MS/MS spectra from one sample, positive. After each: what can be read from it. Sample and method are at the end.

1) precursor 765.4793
133.1014 42 [C10H13+]; 145.1013 67 [C11H13+]; 147.1171 118 [C11H15+]; 157.1017 43 [C12H13+]; 159.1171 91 [C12H15+]; 161.1325 58 [C12H17+]
233.1176 75 [C14H17O3+]; 253.1953 343 [C19H25+]; 254.2027 318 [C19H26+•]; 255.2096 76 [C19H27+]; 265.1948 86 [C20H25+]; 271.2056 80 [C19H27O+]
283.2054 125 [C20H27O+]; 311.2004 233 [C21H27O2+]; 329.2112 999 [C21H29O3+]; 330.2147 122; 347.2223 323 [C21H31O4+]; 348.2255 40
Call: Ion formula probably C42H69O12+. Retention time: 3.6 min.
Ranked candidates for C21H34O6 [2M+H]+: CC12CCC(O)CC1CCC1C2C(O)CC2(C)C1CCC2(O)C(O)C(=O)O, p=30% | none of these, p=70%

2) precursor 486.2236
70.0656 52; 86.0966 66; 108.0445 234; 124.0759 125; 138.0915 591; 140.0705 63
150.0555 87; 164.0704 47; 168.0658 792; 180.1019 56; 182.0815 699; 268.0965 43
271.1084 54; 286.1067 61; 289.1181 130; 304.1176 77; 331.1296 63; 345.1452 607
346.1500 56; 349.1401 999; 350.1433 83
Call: Low-mass fragments fit 124.0759 C7H10NO+, 86.0966 C5H12N+, 70.0656 C4H8N+. Candidate ion formulas, none certain: C23H37NO8P+ (score 0.17, explains 96%); C25H32N3O7+ (score 0.15, explains 97%). Retention time: 3.6 min.

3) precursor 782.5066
70.0655 54 [C4H8N+]; 86.0967 52 [C5H12N+]; 147.1174 55 [C11H15+]; 159.1170 53 [C12H15+]; 161.1328 112 [C12H17+]; 233.1179 50 [C14H17O3+]
253.1952 326 [C19H25+]; 254.2027 259 [C19H26+•]; 255.2099 75 [C19H27+]; 265.1941 56 [C20H25+]; 271.2055 153 [C19H27O+]; 273.2213 56 [C19H29O+]
283.2056 97 [C20H27O+]; 311.2003 120 [C21H27O2+]; 329.2112 999 [C21H29O3+]; 330.2149 81; 347.2224 634 [C21H31O4+]; 348.2269 83
365.2326 92 [C21H33O5+]; 400.2697 156 [C21H38NO6+]
Call: Ion formula probably C42H72NO12+. This ion alone may not settle the call. Retention time: 3.6 min.

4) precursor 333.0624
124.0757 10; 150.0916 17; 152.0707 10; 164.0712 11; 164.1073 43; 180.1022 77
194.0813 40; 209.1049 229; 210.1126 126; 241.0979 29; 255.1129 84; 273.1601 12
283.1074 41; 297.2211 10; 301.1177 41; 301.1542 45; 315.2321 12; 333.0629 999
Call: The ion is C12H14N4NaO4S+. This ion alone may not settle the call. Retention time: 3.6 min.

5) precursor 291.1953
55.0549 102 [C4H7+]; 67.0547 72 [C5H7+]; 69.0703 228 [C5H9+]; 71.0496 117 [C4H7O+]; 81.0701 111 [C6H9+]; 91.0544 98 [C7H7+]
93.0701 139 [C7H9+ (loss of C11H18O3)]; 95.0857 95 [C7H11+ (loss of C11H16O3)]; 105.0701 120 [C8H9+ (loss of C10H18O3)]; 107.0857 85 [C8H11+ (loss of C10H16O3)]; 109.1013 69 [C8H13+ (loss of C10H14O3)]; 117.0698 95 [C9H9+ (loss of C9H18O3)]
119.0855 129 [C9H11+ (loss of C9H16O3)]; 121.0648 96 [C8H9O+ (loss of C10H18O2)]; 129.0700 69 [C10H9+ (loss of C8H18O3)]; 131.0860 110 [C10H11+ (loss of C8H16O3)]; 133.1013 83 [C10H13+ (loss of C8H14O3)]; 135.0802 130 [C9H11O+ (loss of C9H16O2)]
139.1119 112 [C9H15O+ (loss of C9H12O2)]; 143.0857 82 [C11H11+ (loss of C7H16O3)]; 145.1013 69 [C11H13+ (loss of C7H14O3)]; 147.0807 545 [C10H11O+ (loss of C8H16O2)]; 149.0964 75 [C10H13O+ (loss of C8H14O2)]; 157.1014 84 [C12H13+ (loss of C6H14O3)]
161.0962 222 [C11H13O+ (loss of C7H14O2)]; 166.0865 999; 175.1121 72 [C12H15O+ (loss of C6H12O2)]; 189.0914 73 [C12H13O2+ (loss of C6H14O)]; 207.1020 154 [C12H15O3+ (loss of C6H12)]; 230.1046 109
231.1747 235 [C16H23O+ (loss of C2H4O2)]; 244.1206 277; 255.2099 82; 259.1442 707; 273.1852 93 [C18H25O2+ (loss of H2O)]; 291.1951 515 [precursor]
Call: Ion formula probably C18H27O3+. Retention time: 3.6 min.
Ranked candidates for C18H28O4 [M+H-H2O]+: CCCCCC(O)C=CC1=C(CCCCC(=O)O)CCC1=O, p=10% | CCCCCC1C=CC(=O)C1C=CC(O)CCCCC(=O)O, p=6% | CCCCCC(O)C=CC1=C(CCCCC(=O)O)C(=O)CC1, p=4% | none of these, p=80%

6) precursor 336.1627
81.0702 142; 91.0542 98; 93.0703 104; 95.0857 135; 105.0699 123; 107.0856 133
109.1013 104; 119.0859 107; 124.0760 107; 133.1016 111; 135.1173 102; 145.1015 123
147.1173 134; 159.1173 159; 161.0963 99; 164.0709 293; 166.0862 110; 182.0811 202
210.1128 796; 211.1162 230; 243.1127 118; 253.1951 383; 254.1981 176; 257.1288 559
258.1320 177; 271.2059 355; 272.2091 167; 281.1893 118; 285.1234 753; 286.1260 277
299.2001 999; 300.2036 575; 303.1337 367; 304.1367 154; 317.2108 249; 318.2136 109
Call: Low-mass fragments fit 159.1173 C12H15+, 147.1173 C11H15+, 145.1015 C11H13+, 135.1173 C10H15+, 133.1016 C10H13+, 124.0760 C7H10NO+, 119.0859 C9H11+, 109.1013 C8H13+, 107.0856 C8H11+, 105.0699 C8H9+, 95.0857 C7H11+, 93.0703 C7H9+, 91.0542 C7H7+, 81.0702 C6H9+. Retention time: 3.6 min.

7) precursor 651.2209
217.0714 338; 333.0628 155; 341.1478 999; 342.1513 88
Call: Ion formula probably C36H36NaO10+. This ion alone may not settle the call. Retention time: 3.6 min.

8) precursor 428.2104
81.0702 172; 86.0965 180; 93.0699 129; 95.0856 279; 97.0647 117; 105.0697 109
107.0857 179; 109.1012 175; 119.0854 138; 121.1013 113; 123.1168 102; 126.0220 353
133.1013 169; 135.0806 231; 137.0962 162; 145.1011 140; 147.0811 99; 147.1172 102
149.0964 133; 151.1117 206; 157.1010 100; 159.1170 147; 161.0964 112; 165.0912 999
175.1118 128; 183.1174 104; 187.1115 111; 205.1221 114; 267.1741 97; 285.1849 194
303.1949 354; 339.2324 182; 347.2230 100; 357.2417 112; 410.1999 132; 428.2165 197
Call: Mass differences fit H2O to 410.1999. Candidate ion formulas, none certain: C21H34NO6S+ (score 0.71, explains 95%). Top candidate: [M+H]+ of C21H33NO6S. Assuming C21H34NO6S+: fragment formulas: 410.1999 C21H32NO5S+, 347.2230 C21H31O4+, 303.1949 C19H27O3+, 285.1849 C19H25O2+, 267.1741 C19H23O+, 205.1221 C13H17O2+, 187.1115 C13H15O+, 183.1174 C14H15+, 175.1118 C12H15O+, 165.0912 C10H13O2+, 161.0964 C11H13O+, 159.1170 C12H15+, 157.1010 C12H13+, 151.1117 C10H15O+, 149.0964 C10H13O+, 147.1172 C11H15+, 147.0811 C10H11O+, 145.1011 C11H13+, 137.0962 C9H13O+, 135.0806 C9H11O+, 133.1013 C10H13+, 126.0220 C2H8NO3S+, 123.1168 C9H15+, 121.1013 C9H13+, 119.0854 C9H11+, 109.1012 C8H13+, 107.0857 C8H11+, 105.0697 C8H9+, 97.0647 C6H9O+, 95.0856 C7H11+, 93.0699 C7H9+, 86.0965 C5H12N+, 81.0702 C6H9+. Retention time: 3.6 min.

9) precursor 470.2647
55.0548 80 [C4H7+]; 83.0858 125 [C6H11+]; 126.0915 116 [C7H12NO+]; 156.0770 44 [C6H10N3O2+]; 166.0866 247 [C9H12NO2+]; 178.0865 55 [C10H12NO2+]
180.1021 114 [C10H14NO2+]; 285.1595 66 [C17H21N2O2+ (loss of C9H15NO3)]; 344.1726 46; 345.1454 87 [C18H21N2O5+ (loss of C8H15N)]; 345.1815 999 [C19H25N2O4+ (loss of C7H11NO)]; 346.1849 88
470.2655 762 [precursor]
Call: Ion formula probably C26H36N3O5+. Possibly formed in the source. Retention time: 3.6 min.

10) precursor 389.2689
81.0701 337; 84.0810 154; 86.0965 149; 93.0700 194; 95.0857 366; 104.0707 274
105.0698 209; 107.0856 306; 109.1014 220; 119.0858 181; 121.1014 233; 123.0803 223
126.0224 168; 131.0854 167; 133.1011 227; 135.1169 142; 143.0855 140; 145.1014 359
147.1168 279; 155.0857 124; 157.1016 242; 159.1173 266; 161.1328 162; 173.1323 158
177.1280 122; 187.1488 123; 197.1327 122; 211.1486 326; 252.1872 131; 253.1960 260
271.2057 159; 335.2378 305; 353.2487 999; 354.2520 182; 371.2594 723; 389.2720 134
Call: Mass differences fit H2O to 371.2594, 2 H2O to 353.2487, 3 H2O to 335.2378. Low-mass fragments fit 173.1323 C13H17+, 161.1328 C12H17+, 159.1173 C12H15+, 157.1016 C12H13+, 155.0857 C12H11+, 147.1168 C11H15+, 145.1014 C11H13+, 143.0855 C11H11+, 135.1169 C10H15+, 133.1011 C10H13+, 131.0854 C10H11+, 121.1014 C9H13+, 119.0858 C9H11+, 109.1014 C8H13+, 107.0856 C8H11+, 105.0698 C8H9+, 104.0707 C4H10NO2+, 95.0857 C7H11+, 93.0700 C7H9+, 86.0965 C5H12N+, 84.0810 C5H10N+, 81.0701 C6H9+. Often a marker: 84.0810 (lysine or pipecolate immonium); isomers are possible. Retention time: 3.6 min.

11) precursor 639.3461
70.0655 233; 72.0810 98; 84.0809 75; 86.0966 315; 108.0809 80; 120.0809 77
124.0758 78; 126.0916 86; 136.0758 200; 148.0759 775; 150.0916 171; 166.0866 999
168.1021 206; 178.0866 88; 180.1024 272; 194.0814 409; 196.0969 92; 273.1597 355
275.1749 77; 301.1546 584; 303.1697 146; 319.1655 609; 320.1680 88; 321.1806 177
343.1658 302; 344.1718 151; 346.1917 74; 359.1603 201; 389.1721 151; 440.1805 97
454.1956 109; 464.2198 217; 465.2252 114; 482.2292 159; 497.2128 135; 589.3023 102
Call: Low-mass fragments fit 150.0916 C9H12NO+, 126.0916 C7H12NO+, 120.0809 C8H10N+, 108.0809 C7H10N+, 86.0966 C5H12N+, 84.0809 C5H10N+, 72.0810 C4H10N+, 70.0655 C4H8N+. Often a marker: 86.0966 (leucine or isoleucine immonium), 70.0655 (proline immonium); isomers are possible. Retention time: 3.6 min.

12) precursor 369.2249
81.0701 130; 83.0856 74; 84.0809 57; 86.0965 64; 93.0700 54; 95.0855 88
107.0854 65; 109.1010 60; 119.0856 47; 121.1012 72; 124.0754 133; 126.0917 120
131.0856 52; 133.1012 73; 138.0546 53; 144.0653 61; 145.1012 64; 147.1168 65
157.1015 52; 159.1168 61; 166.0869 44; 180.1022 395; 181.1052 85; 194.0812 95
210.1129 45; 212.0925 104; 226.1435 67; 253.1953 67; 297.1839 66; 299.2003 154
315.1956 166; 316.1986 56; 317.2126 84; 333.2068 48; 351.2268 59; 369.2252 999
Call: Low-mass fragments fit 159.1168 C12H15+, 157.1015 C12H13+, 147.1168 C11H15+, 145.1012 C11H13+, 144.0653 C6H10NO3+, 133.1012 C10H13+, 131.0856 C10H11+, 126.0917 C7H12NO+, 121.1012 C9H13+, 119.0856 C9H11+, 109.1010 C8H13+, 107.0854 C8H11+, 95.0855 C7H11+, 93.0700 C7H9+, 86.0965 C5H12N+, 84.0809 C5H10N+, 83.0856 C6H11+, 81.0701 C6H9+. Often a marker: 86.0965 (leucine or isoleucine immonium); isomers are possible. Retention time: 3.6 min.

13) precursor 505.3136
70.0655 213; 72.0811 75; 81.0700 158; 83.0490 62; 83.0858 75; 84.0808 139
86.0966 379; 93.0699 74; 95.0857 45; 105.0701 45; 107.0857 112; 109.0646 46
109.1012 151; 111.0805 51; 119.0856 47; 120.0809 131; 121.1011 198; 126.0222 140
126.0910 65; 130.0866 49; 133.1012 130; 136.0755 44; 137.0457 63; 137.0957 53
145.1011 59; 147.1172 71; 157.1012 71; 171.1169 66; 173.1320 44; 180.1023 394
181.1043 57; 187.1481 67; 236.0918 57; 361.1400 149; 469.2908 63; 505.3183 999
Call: Low-mass fragments fit 173.1320 C13H17+, 171.1169 C13H15+, 157.1012 C12H13+, 147.1172 C11H15+, 145.1011 C11H13+, 133.1012 C10H13+, 130.0866 C6H12NO2+, 121.1011 C9H13+, 120.0809 C8H10N+, 119.0856 C9H11+, 109.1012 C8H13+, 107.0857 C8H11+, 105.0701 C8H9+, 95.0857 C7H11+, 93.0699 C7H9+, 86.0966 C5H12N+, 84.0808 C5H10N+, 83.0858 C6H11+, 81.0700 C6H9+, 72.0811 C4H10N+, 70.0655 C4H8N+. Often a marker: 120.0809 (phenylalanine immonium), 86.0966 (leucine or isoleucine immonium), 84.0808 (lysine or pipecolate immonium); isomers are possible. Retention time: 3.6 min.

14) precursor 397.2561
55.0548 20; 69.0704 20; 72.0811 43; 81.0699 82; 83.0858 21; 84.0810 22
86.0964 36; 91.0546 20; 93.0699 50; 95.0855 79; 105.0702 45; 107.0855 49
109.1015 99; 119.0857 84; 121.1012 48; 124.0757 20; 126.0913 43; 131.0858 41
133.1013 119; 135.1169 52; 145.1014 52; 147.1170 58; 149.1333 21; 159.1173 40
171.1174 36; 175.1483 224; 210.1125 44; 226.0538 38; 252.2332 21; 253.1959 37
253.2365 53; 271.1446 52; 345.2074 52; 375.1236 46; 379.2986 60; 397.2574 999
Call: Low-mass fragments fit 171.1174 C13H15+, 159.1173 C12H15+, 149.1333 C11H17+, 147.1170 C11H15+, 145.1014 C11H13+, 135.1169 C10H15+, 133.1013 C10H13+, 131.0858 C10H11+, 121.1012 C9H13+, 119.0857 C9H11+, 109.1015 C8H13+, 107.0855 C8H11+, 105.0702 C8H9+, 95.0855 C7H11+, 93.0699 C7H9+, 91.0546 C7H7+, 86.0964 C5H12N+, 84.0810 C5H10N+, 83.0858 C6H11+, 81.0699 C6H9+, 72.0811 C4H10N+, 69.0704 C5H9+, 55.0548 C4H7+. Often a marker: 86.0964 (leucine or isoleucine immonium); isomers are possible. Retention time: 3.6 min.

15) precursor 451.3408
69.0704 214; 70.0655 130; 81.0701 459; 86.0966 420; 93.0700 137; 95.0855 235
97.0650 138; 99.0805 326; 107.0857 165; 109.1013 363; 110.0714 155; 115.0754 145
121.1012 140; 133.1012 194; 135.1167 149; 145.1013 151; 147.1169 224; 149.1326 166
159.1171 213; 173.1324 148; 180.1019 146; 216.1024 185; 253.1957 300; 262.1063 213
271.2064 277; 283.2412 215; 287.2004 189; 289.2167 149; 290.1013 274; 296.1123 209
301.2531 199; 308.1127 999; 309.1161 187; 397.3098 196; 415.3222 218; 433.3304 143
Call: Mass differences fit H2O to 433.3304, 3 H2O to 397.3098. Low-mass fragments fit 173.1324 C13H17+, 159.1171 C12H15+, 149.1326 C11H17+, 147.1169 C11H15+, 145.1013 C11H13+, 135.1167 C10H15+, 133.1012 C10H13+, 121.1012 C9H13+, 109.1013 C8H13+, 107.0857 C8H11+, 97.0650 C6H9O+, 95.0855 C7H11+, 93.0700 C7H9+, 86.0966 C5H12N+, 81.0701 C6H9+, 70.0655 C4H8N+, 69.0704 C5H9+. Often a marker: 86.0966 (leucine or isoleucine immonium); isomers are possible. Retention time: 3.6 min.

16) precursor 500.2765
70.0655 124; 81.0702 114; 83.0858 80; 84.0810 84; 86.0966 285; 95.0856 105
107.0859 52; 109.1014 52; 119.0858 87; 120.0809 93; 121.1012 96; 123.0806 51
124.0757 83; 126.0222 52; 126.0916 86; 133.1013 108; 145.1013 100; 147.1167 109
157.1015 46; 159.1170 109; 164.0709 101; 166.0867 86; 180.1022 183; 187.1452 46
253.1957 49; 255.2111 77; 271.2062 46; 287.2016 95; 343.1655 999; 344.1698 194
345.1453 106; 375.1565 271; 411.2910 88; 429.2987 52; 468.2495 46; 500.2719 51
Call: Candidate ion formulas, none certain: C25H43NO7P+ (score 0.63, explains 100%). Top candidate: [M+H]+ of C25H42NO7P. Assuming C25H43NO7P+: fragment formulas: 468.2495 C24H39NO6P+, 375.1565 C17H28O7P+, 345.1453 C16H26O6P+, 343.1655 C17H28O5P+, 287.2016 C19H27O2+, 271.2062 C19H27O+, 255.2111 C19H27+, 253.1957 C19H25+, 180.1022 C10H14NO2+, 166.0867 C9H12NO2+, 164.0709 C9H10NO2+, 159.1170 C12H15+, 157.1015 C12H13+, 147.1167 C11H15+, 145.1013 C11H13+, 133.1013 C10H13+, 126.0916 C7H12NO+, 124.0757 C7H10NO+, 123.0806 C8H11O+, 121.1012 C9H13+, 120.0809 C8H10N+, 119.0858 C9H11+, 109.1014 C8H13+, 107.0859 C8H11+, 95.0856 C7H11+, 86.0966 C5H12N+, 84.0810 C5H10N+, 83.0858 C6H11+, 81.0702 C6H9+, 70.0655 C4H8N+. Retention time: 3.6 min.
